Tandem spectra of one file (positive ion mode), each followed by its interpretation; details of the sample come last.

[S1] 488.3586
121.0640 = 16.1 (C8H9O+), 133.0856 = 18.4, 147.0799 = 6.2 (C10H11O+), 149.0942 = 5.0, 165.0903 = 10.0 (C10H13O2+),
177.1122 = 7.7, 209.1192 = 4.2, 233.1899 = 17.8 (C16H25O+ (piece *CCOc1ccc(C(C)(C)CC(C)(C)C)cc1)), 234.1929 = 5.5, 271.1537 = 3.6,
277.2168 = 14.7, 278.2209 = 3.6, 315.1780 = 7.8 (C16H27O6+), 321.2464 = 7.2, 359.2060 = 59.7 (C18H31O7+ (piece *c1ccc(OCCOCCOCCOCCOCCOCCO)cc1)),
360.2084 = 13.9, 361.2148 = 3.9, 471.3308 = 100.0 (C26H47O7+ (loss of NH3)), 471.3983 = 4.0, 472.3345 = 32.1,
473.3341 = 6.9, 488.3585 = 56.2 (precursor)
Likely CC(C)(C)CC(C)(C)c1ccc(OCCOCCOCCOCCOCCOCCO)cc1 (C26H46O7, [M+NH4]+). Likely class: Benzene and substituted derivatives. Estimated probability 0.75. Observed at 330 s.
Candidates for C26H46O7 [M+NH4]+, with the chance of each: CC(C)(C)CC(C)(C)c1ccc(OCCOCCOCCOCCOCCOCCO)cc1 (0.75) | something else (0.25)

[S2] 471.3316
119.0476 = 8.7, 121.0652 = 19.3 (C8H9O+), 122.0675 = 7.6, 133.0857 = 23.1, 135.0784 = 8.3,
147.0791 = 22.3, 150.0676 = 9.0, 151.0780 = 8.1, 165.0889 = 41.9, 177.1116 = 24.6,
209.1170 = 23.4 (C12H17O3+), 233.1885 = 23.8 (C16H25O+), 253.1365 = 13.0, 271.1523 = 10.6 (C14H23O5+), 272.1596 = 7.7,
277.2135 = 34.9, 278.2148 = 9.5, 321.2416 = 12.0 (C20H33O3+), 359.2064 = 100.0 (C18H31O7+), 360.2108 = 27.5,
427.3091 = 8.5, 471.3297 = 50.4 (precursor)
[M+H]+ of C26H46O7; best candidate, uncertain: CC(C)(C)CC(C)(C)c1ccc(OCCOCCOCCOCCOCCOCCO)cc1. Likely class: Benzene and substituted derivatives. Estimated probability 0.59. Observed at 330 s.
Candidates for C26H46O7 [M+H]+, with the chance of each: CC(C)(C)CC(C)(C)c1ccc(OCCOCCOCCOCCOCCOCCO)cc1 (0.59) | something else (0.41)

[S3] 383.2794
121.0648 = 16.6 (C8H9O+), 133.0851 = 6.5, 147.0795 = 3.0, 165.0908 = 17.4 (C10H13O2+), 166.0938 = 2.2,
177.1111 = 4.4, 183.1011 = 2.1, 209.1167 = 7.1 (C12H17O3+), 227.1264 = 2.5, 233.1898 = 4.3 (C16H25O+ (piece *CCOc1ccc(C(C)(C)CC(C)(C)C)cc1)),
271.1548 = 100.0 (C14H23O5+ (piece *c1ccc(OCCOCCOCCOCCO)cc1)), 272.1568 = 13.5, 277.2147 = 4.4 (C18H29O2+ (piece *CCOCCOc1ccc(C(C)(C)CC(C)(C)C)cc1)), 383.2774 = 8.4 (precursor)
Likely Triton X-45(n=4), CC(C)(C)CC(C)(C)c1ccc(OCCOCCOCCOCCO)cc1 (C22H38O5, [M+H]+). Likely class: Benzene and substituted derivatives. Estimated probability 0.72. Observed at 331 s.
Candidates for C22H38O5 [M+H]+, with the chance of each: Triton X-45(n=4), CC(C)(C)CC(C)(C)c1ccc(OCCOCCOCCOCCO)cc1 (0.72) | something else (0.28)

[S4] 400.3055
121.0646 = 10.5 (C8H9O+), 133.0858 = 3.0, 147.0795 = 2.0, 165.0910 = 6.5 (C10H13O2+), 209.1162 = 3.5,
233.1886 = 2.5, 271.1546 = 100.0 (C14H23O5+), 272.1573 = 11.8, 273.1600 = 2.1, 383.2794 = 30.9 (C22H39O5+ (loss of NH3)),
384.2808 = 5.2
[M+NH4]+ of C22H38O5; best candidate, uncertain: Triton X-45(n=4), CC(C)(C)CC(C)(C)c1ccc(OCCOCCOCCOCCO)cc1. Likely class: Benzene and substituted derivatives. Estimated probability 0.68. Observed at 332 s.
Candidates for C22H38O5 [M+NH4]+, with the chance of each: Triton X-45(n=4), CC(C)(C)CC(C)(C)c1ccc(OCCOCCOCCOCCO)cc1 (0.68) | CCCCCC(C)(C)c1ccc(OCCOCCOCCOCCO)cc1 (0.03) | something else (0.29)

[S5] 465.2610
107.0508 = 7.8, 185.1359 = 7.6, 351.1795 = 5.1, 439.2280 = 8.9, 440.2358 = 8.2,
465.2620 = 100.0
Composition C24H42KO6+; not identified further. This ion alone may not settle the call. Observed at 333 s.

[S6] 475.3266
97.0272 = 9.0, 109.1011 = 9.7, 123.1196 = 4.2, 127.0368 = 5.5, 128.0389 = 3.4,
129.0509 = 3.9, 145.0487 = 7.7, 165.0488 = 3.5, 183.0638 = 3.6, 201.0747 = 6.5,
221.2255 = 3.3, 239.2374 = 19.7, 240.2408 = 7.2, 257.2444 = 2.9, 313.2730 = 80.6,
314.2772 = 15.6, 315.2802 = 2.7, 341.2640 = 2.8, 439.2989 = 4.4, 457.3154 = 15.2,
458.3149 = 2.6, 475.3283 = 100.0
Neutral losses: H2O to 457.3154, C6H10O5 to 313.2730. Low-mass fragments fit 109.1011 C8H13+. Observed at 346 s.

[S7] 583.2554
323.2705 = 6.3, 437.1953 = 7.8, 451.2099 = 15.2, 452.2164 = 11.5 (C25H30N3O5+), 466.2404 = 5.7 (C31H32NO3+),
477.2661 = 9.5 (C31H33N4O+), 493.2607 = 6.8 (C31H33N4O2+ (loss of C2H2O4)), 495.2761 = 12.2 (C31H35N4O2+ (loss of C2O4)), 496.2742 = 8.2, 503.2463 = 18.3 (C32H31N4O2+ (loss of CH4O4)),
504.2513 = 6.5, 511.2216 = 8.3 (C31H31N2O5+ (loss of C2H4N2O)), 521.2517 = 11.5, 522.2513 = 5.8, 537.2463 = 5.9 (C32H33N4O4+ (loss of CH2O2)),
539.2625 = 69.6 (C32H35N4O4+ (loss of CO2)), 540.2682 = 16.4, 541.2701 = 8.3, 565.4509 = 6.2, 581.2866 = 7.9,
581.3685 = 9.5, 583.2566 = 100.0 (precursor)
Tentative composition C33H35N4O6+. Estimated probability 0.63. Observed at 349 s.

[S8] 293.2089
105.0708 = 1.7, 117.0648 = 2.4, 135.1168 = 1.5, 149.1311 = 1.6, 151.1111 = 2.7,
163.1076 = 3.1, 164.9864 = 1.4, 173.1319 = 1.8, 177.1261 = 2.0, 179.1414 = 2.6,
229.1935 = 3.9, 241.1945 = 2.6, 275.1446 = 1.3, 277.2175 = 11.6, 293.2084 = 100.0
Neutral losses: CH2O2 + H2O to 229.1935. Low-mass fragments fit 173.1319 C13H17+. Observed at 351 s.

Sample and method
Organism or sample type: Cyanobacteria
Acquired on: maXis
Data set: Cyanobacteria Plate 32 33 34
Keywords: cyanobacterial extracts
MassIVE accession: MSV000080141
